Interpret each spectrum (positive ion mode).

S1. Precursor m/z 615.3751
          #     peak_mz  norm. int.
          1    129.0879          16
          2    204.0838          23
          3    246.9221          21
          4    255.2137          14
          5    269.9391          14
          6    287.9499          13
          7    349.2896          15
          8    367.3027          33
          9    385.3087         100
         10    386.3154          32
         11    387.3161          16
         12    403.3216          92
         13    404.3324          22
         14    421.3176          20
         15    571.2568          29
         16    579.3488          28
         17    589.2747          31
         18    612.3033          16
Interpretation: C32H55O11+; most likely C32H54O11 as [M+H]+. No structure assigned. Retention time: 247 s.

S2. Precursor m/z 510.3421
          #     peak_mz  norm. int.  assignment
          1     89.0578           7
          2    102.0631           8
          3    120.0651          20 C4H10NO3+
          4    147.1192           9
          5    183.1193           7
          6    202.1062           8 C9H16NO4+
          7    227.1411           7  C16H19O+
          8    319.2384          15
          9    337.2542          22
         10    338.2649          11
         11    456.3108         100 C28H42NO4+ (3 H2O lost)
         12    457.3128          34
         13    474.3215          59 C28H44NO5+ (2 H2O lost)
         14    475.3189          17
         15    492.3301          39 C28H46NO6+ (H2O lost)
         16    493.3342          13
         17    494.3401           7
         18    510.3436          18 precursor
Interpretation: C28H48NO7+; most likely C28H47NO7 as [M+H]+. No structure assigned. Likely class: Steroids and steroid derivatives. A better scan would help confirm this. Estimated probability 0.72. Retention time: 248 s.
Structure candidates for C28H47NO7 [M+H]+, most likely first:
- CC(CCC(=O)NC(CCO)C(=O)O)C1CCC2C3C(O)CC4CC(O)CCC4(C)C3CC(O)C12C (in silico): 10%
- Thr-CA, CC(O)C(NC(=O)CCC(C)C1CCC2C3C(O)CC4CC(O)CCC4(C)C3CC(O)C12C)C(=O)O: 3%
- something else: 87%

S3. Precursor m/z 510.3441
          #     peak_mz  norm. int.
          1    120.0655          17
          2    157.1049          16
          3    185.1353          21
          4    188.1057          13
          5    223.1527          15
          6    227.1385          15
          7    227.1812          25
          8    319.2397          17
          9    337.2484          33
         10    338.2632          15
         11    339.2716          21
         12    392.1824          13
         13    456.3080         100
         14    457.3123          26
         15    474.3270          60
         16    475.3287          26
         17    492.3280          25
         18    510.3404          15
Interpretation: The ion is C28H48NO7+. Retention time: 250 s.

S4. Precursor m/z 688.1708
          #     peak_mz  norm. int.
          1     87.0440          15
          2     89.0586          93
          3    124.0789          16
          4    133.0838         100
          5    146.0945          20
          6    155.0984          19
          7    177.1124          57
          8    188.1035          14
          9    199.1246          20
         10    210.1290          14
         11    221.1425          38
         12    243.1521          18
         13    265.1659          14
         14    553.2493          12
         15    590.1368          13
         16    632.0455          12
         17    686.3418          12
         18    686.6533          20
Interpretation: Small ions: 89.0586 C4H9O2+, 87.0440 C4H7O2+. Possible markers: 89.0586 (polyethylene glycol unit). No formula scored well. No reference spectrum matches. Retention time: 250 s.

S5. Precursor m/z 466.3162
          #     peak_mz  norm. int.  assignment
          1    133.0854           6
          2    158.0839          13
          3    199.1489           7   C15H19+
          4    209.1295           7
          5    213.1656           9
          6    227.1411           6  C16H19O+
          7    253.1983           8
          8    319.2423           8   C24H31+
          9    337.2542          29
         10    412.2849         100 C26H38NO3+ (3 H2O lost)
         11    413.2857          35
         12    414.2922           6
         13    430.2939          66 C26H40NO4+ (2 H2O lost)
         14    431.2971          14
         15    433.3366           7
         16    448.3074          26 C26H42NO5+ (H2O lost)
         17    449.3073           8
         18    466.3154           8 precursor
Interpretation: Likely glycocholic acid, CC(CCC(=O)NCC(=O)O)C1CCC2C3C(O)CC4CC(O)CCC4(C)C3CC(O)C12C or a close isomer (C26H43NO6, [M+H]+). A better scan would help confirm this. Estimated probability 0.87. Retention time: 250 s.
Structure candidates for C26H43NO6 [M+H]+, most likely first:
- glycocholic acid, CC(CCC(=O)NCC(=O)O)C1CCC2C3C(O)CC4CC(O)CCC4(C)C3CC(O)C12C: 15%
- CC(CCC(=O)NCC(=O)O)C1CCC2C3(O)CCC4CC(O)CCC4(C)C3CC(O)C12C: 13%
- glycohyocholic acid, CC(CCC(=O)NCC(=O)O)C1CCC2C3C(O)C(O)C4CC(O)CCC4(C)C3CCC12C: 12%
- CC(CCC(=O)O)C1CCC2C3C(O)CC4CC(O)CC(C(=O)CN)C4(C)C3CC(O)C12C: 6%
- CC(CCC(=O)NCC(=O)O)C1CCC2C3CC(O)C4CC(O)CCC4(C)C3CC(O)C12C: 4%
- something else: 50%

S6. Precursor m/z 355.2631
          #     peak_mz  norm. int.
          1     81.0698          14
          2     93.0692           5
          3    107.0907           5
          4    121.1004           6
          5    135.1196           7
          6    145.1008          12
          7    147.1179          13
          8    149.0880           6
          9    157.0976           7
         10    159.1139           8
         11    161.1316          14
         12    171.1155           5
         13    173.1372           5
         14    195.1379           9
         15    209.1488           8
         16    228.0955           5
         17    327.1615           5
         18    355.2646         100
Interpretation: The ion is C24H35O2+. Retention time: 252 s.

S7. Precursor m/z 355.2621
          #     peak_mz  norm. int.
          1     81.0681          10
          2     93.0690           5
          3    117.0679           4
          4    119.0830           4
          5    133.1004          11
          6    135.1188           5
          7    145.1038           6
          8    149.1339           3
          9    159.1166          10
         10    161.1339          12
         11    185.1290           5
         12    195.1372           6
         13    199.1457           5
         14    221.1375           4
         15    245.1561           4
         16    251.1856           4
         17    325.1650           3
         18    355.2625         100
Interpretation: Tentative composition C24H35O2+. Retention time: 252 s.

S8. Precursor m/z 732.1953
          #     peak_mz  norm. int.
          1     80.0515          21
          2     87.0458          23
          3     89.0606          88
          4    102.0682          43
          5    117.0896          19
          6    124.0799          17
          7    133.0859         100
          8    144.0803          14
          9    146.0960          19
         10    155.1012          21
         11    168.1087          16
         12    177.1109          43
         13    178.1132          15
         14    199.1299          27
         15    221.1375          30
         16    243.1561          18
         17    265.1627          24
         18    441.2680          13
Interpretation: Tentative composition C37H34NO15+. A better scan would help confirm this. Retention time: 252 s.

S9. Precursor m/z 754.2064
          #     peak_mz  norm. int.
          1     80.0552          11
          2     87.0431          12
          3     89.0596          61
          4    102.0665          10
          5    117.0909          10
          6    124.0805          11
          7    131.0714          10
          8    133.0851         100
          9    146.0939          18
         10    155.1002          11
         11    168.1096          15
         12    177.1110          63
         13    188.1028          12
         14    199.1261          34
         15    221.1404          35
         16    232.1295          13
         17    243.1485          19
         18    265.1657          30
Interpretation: Small ions: 89.0596 C4H9O2+, 87.0431 C4H7O2+. Possible markers: 89.0596 (polyethylene glycol unit). No formula scored well. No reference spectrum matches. Retention time: 253 s.

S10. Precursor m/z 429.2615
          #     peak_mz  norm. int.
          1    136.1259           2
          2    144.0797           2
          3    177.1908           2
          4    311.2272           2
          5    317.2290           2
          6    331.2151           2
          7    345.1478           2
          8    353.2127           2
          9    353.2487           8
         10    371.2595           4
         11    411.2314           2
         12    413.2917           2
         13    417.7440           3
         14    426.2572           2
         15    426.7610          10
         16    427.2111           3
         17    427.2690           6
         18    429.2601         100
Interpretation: Small ions: 144.0797 C10H10N+. No formula scored well. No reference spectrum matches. Retention time: 254 s.

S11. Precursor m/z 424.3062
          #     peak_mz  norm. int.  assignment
          1    169.1048           8
          2    227.1410          16
          3    245.1540          21
          4    271.1715          11
          5    285.1884           9
          6    311.2043           9
          7    317.2252          18
          8    335.2367          24 C24H31O+ (H11NO4 lost)
          9    336.2412          21
         10    353.1984           8
         11    353.2489         100 C24H33O2+ (H9NO3 lost)
         12    354.2496          21
         13    371.2593          56 C24H35O3+ (2 H2O + NH3 lost)
         14    372.2584          14
         15    389.2719          42
         16    390.2708          11
         17    417.2396           7
         18    424.3055          16 precursor
Interpretation: The ion is C24H42NO5+. A better scan would help confirm this. Estimated probability 0.97. Retention time: 254 s.

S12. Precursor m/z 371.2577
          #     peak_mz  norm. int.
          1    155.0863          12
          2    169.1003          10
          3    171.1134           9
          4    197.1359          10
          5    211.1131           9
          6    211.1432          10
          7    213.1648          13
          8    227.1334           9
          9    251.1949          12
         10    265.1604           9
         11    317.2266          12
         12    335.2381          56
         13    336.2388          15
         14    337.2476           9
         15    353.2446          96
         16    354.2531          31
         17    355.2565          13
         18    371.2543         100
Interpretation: Precursor loses 3 H2O to 317.2266. Candidate ion formulas, none certain: C24H35O3+, score 0.90. Under C24H35O3+: main product ions: 353.2446 C24H33O2+, 335.2381 C24H31O+, 317.2266 C24H29+, 169.1003 C13H13+. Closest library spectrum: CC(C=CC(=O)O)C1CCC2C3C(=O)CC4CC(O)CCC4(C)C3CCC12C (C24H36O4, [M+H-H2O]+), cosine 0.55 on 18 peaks; too weak to name it. Retention time: 255 s.

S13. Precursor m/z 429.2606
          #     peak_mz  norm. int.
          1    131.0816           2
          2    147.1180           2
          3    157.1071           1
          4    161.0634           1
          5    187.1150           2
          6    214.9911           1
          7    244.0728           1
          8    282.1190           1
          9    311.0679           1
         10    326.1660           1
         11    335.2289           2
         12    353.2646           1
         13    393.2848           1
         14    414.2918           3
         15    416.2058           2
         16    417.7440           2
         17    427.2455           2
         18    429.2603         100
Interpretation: Tentative composition C24H38NaO5+. A better scan would help confirm this. Retention time: 255 s.

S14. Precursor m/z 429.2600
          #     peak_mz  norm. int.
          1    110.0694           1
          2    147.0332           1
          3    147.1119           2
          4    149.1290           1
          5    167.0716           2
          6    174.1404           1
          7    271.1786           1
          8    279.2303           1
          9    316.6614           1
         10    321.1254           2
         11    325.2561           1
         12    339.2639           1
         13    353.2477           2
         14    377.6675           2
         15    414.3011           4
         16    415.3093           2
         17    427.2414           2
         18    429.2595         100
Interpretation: Tentative composition C24H38NaO5+. A better scan would help confirm this. Retention time: 256 s.

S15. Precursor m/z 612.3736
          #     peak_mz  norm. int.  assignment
          1     89.0594          10   C4H9O2+
          2    133.0870          13
          3    158.0809          19 C7H12NO3+
          4    175.1496           9
          5    177.1100          13
          6    177.1284           8
          7    201.1633           9   C15H21+
          8    215.1805          14
          9    243.1503           8
         10    321.2600          11
         11    339.2685          26  C24H35O+
         12    381.3183           8
         13    414.2997         100 C26H40NO3+
         14    415.3020          38
         15    432.3114          51 C26H42NO4+
         16    433.3121          23
         17    450.3165          16
         18    451.3338           9
Interpretation: C32H54NO10+; most likely C32H53NO10 as [M+H]+. No structure assigned. Likely class: Steroids and steroid derivatives. Estimated probability 0.90. Retention time: 257 s.
Structure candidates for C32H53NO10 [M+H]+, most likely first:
- CC(CCC(=O)NCC(=O)O)C1CCC2C3C(O)CC4CC(OC5OC(CO)C(O)C(O)C5O)CCC4(C)C3CCC12C (in silico): 9%
- CC(CCC(=O)NCC(=O)O)C1CCC2C3CCC4CC(OC5OC(CO)C(O)C(O)C5O)CCC4(C)C3CC(O)C12C: 6%
- CC(CCC(=O)NCC(=O)O)C1CCC2C3C(OC4OC(CO)C(O)C(O)C4O)CC4CC(O)CCC4(C)C3CCC12C (in silico): 3%
- something else: 82%

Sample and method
Sample origin: Homo sapiens
Acquired on: impact
Study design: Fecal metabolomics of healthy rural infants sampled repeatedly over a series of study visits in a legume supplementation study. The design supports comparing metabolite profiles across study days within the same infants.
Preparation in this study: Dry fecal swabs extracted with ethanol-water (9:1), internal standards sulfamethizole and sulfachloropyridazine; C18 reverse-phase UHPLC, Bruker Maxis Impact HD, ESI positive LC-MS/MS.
Clinical group: healthy
Extract: ethanol-water (9:1)
Material: feces
Time: day 2
Method: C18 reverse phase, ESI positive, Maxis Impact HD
Title: Malawi Legume Study
Keywords: Stool, metabolomics
Repository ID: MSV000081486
